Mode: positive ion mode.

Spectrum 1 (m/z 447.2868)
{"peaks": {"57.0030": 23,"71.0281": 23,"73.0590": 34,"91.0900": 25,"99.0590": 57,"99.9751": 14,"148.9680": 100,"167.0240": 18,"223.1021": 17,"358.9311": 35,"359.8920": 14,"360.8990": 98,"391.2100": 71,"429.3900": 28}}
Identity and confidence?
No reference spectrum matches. Formula: undetermined. Retention 19.3 min.

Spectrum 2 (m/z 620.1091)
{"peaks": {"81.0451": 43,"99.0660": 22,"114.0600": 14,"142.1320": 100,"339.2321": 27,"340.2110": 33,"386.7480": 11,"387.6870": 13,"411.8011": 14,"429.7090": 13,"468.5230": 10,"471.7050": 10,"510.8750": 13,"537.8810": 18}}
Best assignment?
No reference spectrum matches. Formula: undetermined. Retention 19.3 min.

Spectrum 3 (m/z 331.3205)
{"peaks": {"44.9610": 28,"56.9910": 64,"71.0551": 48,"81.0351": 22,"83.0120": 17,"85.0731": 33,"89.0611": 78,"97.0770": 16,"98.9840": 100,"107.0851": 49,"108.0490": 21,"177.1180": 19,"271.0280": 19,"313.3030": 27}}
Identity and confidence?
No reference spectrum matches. Formula: undetermined. Retention 19.3 min.

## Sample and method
Species: Homo sapiens
Instrument: Orbitrap Eclipse
Preparation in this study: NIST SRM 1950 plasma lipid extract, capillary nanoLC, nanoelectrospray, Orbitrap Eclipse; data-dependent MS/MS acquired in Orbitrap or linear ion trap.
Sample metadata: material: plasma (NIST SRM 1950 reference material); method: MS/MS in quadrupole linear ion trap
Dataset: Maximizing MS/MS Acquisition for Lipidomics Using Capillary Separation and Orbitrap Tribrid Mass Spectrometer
Tags: lipidomics, nanoLC, tribrid instrument
MassIVE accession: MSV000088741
